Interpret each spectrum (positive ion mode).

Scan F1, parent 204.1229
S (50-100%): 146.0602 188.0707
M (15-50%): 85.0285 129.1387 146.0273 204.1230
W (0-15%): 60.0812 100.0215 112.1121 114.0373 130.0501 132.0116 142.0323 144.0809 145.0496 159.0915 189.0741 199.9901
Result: Ion formula C9H18NO4+; adduct and structure open. Some main peaks are unassigned, so the spectrum may be mixed. RT 52 s.

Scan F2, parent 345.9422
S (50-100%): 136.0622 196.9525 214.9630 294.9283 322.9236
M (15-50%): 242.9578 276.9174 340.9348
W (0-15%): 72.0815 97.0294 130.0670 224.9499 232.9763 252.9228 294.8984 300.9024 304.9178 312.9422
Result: Likely inorganic or metal-containing ion. RT 70 s.

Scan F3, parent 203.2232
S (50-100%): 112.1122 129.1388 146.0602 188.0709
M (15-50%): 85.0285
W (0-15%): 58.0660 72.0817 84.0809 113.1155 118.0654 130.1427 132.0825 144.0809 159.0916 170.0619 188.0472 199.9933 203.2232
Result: Ion formula C10H27N4+; adduct and structure open. Some main peaks are unassigned, so the spectrum may be mixed. RT 89 s.

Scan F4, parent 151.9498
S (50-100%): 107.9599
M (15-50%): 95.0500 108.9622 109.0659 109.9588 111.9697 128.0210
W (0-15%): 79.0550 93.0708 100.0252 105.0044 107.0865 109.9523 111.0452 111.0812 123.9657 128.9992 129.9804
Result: Mass differences fit CO2 to 107.9599. Formula: undetermined. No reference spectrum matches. RT 102 s.

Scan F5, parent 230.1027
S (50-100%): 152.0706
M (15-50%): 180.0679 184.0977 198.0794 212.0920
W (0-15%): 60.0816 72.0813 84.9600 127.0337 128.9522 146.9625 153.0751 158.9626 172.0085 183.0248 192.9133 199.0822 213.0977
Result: Mass differences fit H2O to 212.0920, CH2O2 to 184.0977. C10H16NO5+; most likely C10H15NO5 as [M+H]+. No structure assigned. A better scan would help confirm this. RT 106 s.

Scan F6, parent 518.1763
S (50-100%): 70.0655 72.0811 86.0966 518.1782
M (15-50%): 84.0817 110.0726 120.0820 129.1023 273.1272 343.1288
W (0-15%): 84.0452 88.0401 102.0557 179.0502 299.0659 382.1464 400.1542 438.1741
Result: By mass alone: 86.0966 C5H12N+, 72.0811 C4H10N+, 70.0655 C4H8N+. Formula candidates: C24H28N3O10+ (score 0.25, explains 100%). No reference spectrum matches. RT 154 s.

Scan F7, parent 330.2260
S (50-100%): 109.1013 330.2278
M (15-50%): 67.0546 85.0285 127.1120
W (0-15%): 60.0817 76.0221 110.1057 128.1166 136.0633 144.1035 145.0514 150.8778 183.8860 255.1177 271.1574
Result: C17H32NO5+; most likely C17H31NO5 as [M+H]+. No structure assigned. RT 180 s.

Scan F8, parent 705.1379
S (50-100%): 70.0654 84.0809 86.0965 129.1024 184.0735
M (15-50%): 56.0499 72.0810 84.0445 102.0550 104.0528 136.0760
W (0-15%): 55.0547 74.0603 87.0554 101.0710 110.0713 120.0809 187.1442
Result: By mass alone: 86.0965 C5H12N+, 84.0809 C5H10N+, 70.0654 C4H8N+. Formula: undetermined. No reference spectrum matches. RT 188 s.

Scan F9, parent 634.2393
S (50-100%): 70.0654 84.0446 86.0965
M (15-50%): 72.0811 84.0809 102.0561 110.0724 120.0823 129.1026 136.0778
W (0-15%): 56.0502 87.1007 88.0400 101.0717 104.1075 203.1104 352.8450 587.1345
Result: By mass alone: 86.0965 C5H12N+, 84.0446 C4H6NO+, 70.0654 C4H8N+. Formula: undetermined. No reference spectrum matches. RT 212 s.

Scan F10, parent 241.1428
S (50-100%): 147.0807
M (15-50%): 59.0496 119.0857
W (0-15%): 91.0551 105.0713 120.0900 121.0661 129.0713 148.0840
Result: Tentative composition C13H21O4+. RT 225 s.

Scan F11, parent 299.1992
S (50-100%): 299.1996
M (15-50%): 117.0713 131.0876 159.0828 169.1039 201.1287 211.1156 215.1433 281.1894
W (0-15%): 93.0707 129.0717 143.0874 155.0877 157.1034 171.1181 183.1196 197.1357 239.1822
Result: Mass differences fit H2O to 281.1894. Ion formula C20H27O2+; adduct and structure open. A better scan would help confirm this. RT 237 s.

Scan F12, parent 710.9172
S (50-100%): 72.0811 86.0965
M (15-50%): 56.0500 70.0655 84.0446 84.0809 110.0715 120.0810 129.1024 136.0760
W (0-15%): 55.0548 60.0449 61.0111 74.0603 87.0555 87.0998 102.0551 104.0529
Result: By mass alone: 120.0810 C8H10N+, 86.0965 C5H12N+, 72.0811 C4H10N+. Formula: undetermined. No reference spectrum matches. RT 240 s.

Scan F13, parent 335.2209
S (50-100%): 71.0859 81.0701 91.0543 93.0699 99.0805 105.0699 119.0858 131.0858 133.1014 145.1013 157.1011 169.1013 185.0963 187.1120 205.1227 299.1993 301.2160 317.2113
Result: Mass differences fit H2O to 317.2113, 2 H2O to 299.1993. Ion formula C20H31O4+; adduct and structure open. RT 255 s.

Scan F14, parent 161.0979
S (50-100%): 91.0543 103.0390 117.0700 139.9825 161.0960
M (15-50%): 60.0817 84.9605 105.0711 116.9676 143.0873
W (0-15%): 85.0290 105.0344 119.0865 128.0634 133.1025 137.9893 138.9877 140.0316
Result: Mass differences fit H2O to 143.0873, CO to 133.1025, C4H8 to 105.0344. By mass alone: 117.0700 C9H9+, 105.0711 C8H9+, 91.0543 C7H7+. Formula: undetermined. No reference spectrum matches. RT 256 s.

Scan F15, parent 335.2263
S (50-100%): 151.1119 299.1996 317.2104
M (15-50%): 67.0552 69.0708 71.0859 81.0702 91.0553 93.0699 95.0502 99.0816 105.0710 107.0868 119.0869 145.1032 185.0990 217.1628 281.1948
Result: Mass differences fit 3 H2O to 281.1948. By mass alone: 91.0553 C7H7+, 81.0702 C6H9+, 71.0859 C5H11+. Formula: undetermined. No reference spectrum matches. RT 277 s.

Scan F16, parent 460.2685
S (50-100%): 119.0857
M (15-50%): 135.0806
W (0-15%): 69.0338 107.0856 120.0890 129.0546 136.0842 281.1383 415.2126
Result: By mass alone: 119.0857 C9H11+. Formula: undetermined. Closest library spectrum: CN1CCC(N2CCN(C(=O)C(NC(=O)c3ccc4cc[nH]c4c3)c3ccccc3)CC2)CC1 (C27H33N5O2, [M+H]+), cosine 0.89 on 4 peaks; too weak to name it. RT 295 s.

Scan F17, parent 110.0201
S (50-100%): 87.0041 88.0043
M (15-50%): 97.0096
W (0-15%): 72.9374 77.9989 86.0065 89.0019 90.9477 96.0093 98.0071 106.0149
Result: Reads as magnesium adduct ion (MgC2H4N3O+). A better scan would help confirm this. RT 295 s.

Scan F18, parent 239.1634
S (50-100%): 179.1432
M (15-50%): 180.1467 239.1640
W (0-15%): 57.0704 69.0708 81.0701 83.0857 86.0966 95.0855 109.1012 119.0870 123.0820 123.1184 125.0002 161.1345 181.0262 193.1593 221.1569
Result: Mass differences fit C2H4O2 to 179.1432. Tentatively 3,4-Dimethyl-5-pentyl-2-furanpropanoic acid, CCCCCc1oc(CCC(=O)O)c(C)c1C or a related isomer (C14H22O3, [M+H]+). RT 315 s.
Candidates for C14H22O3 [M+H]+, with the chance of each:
- 3,4-Dimethyl-5-pentyl-2-furanpropanoic acid, CCCCCc1oc(CCC(=O)O)c(C)c1C 0.42
- other 0.58

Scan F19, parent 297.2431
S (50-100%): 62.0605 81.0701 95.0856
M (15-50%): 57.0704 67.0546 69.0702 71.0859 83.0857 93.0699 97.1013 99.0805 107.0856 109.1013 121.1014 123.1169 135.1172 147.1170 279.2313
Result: Mass differences fit H2O to 279.2313. Ion formula C18H33O3+; adduct and structure open. RT 323 s.

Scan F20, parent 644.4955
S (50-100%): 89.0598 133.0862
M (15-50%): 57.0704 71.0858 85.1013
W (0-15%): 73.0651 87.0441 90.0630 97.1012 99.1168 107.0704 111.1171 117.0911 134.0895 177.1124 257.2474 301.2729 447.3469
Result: Tentatively CCCCCCCCCCCCOCCOCCOCCOCCOCCOCCOCCOCCOCCOCCO or a related isomer (C32H66O11, [M+NH4]+). RT 330 s.
Candidates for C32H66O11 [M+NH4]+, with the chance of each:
- CCCCCCCCCCCCOCCOCCOCCOCCOCCOCCOCCOCCOCCOCCO 0.54
- other 0.46

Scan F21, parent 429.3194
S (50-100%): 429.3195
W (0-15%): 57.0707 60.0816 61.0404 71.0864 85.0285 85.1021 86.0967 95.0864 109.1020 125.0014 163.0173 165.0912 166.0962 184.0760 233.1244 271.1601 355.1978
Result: By mass alone: 95.0864 C7H11+, 86.0967 C5H12N+, 85.0285 C4H5O2+. Formula: undetermined. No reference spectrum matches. RT 334 s.

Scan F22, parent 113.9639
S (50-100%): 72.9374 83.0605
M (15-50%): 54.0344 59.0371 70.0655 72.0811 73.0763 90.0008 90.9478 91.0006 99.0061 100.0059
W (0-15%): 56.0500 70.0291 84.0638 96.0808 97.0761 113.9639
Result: Reads as iron adduct ion (FeC2H4NO+). RT 336 s.

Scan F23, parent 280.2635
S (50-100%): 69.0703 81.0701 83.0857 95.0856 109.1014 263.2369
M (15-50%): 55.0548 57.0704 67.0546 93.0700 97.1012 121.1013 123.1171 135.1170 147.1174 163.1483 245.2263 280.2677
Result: Mass differences fit NH3 to 263.2369, H2O + NH3 to 245.2263. A weak lead: FA 18:2 amide, C18H33NO, [M+H]+. RT 337 s.

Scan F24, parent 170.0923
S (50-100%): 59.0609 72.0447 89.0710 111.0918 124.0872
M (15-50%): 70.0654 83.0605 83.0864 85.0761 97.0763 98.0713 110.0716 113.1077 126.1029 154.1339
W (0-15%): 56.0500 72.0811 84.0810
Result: Mass differences fit CO2 to 126.1029, CH2O2 to 124.0872, C2H4O2 to 110.0716. C7H12N3O2+; most likely C7H11N3O2 as [M+H]+. No structure assigned. RT 352 s.
Candidates, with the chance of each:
- 1-Methyl-L-histidine, Cn1cnc(CC(N)C(=O)O)c1 as [M+H]+ 0.04
- 3-methylhistidine, C[n+]1c[nH]cc1CC(N)C(=O)O as [M+H]+ 0.04
- 2-(1H-imidazol-5-ylmethylamino)propanoic acid, CC(NCc1cnc[nH]1)C(=O)O as [M+H]+ 0.04
- other 0.88

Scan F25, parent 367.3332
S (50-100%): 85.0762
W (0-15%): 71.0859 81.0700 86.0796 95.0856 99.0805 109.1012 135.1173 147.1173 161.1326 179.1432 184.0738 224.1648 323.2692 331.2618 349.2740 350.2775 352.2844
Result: Tentatively 12-hydroxy-N-pyrrolidin-1-yloctadec-9-enamide, CCCCCCC(O)CC=CCCCCCCCC(=O)NN1CCCC1 or a related isomer (C22H42N2O2, [M+H]+). RT 352 s.
Candidates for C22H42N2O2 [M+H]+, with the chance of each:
- 12-hydroxy-N-pyrrolidin-1-yloctadec-9-enamide, CCCCCCC(O)CC=CCCCCCCCC(=O)NN1CCCC1 0.51
- other 0.49

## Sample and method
Source: Mus musculus
Mass spectrometer: Q-Exactive
Study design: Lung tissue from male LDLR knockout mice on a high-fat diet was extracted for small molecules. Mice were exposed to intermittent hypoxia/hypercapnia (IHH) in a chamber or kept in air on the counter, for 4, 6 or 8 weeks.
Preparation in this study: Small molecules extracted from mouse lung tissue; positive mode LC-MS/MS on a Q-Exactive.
Sample metadata: material: lung tissue; method: positive mode LC-MS/MS, Q-Exactive; medium: high-fat diet; genotype: LDLR knockout
Project: Mouse Lung Tissue Extract
Keywords: Mouse, Lung
Accession: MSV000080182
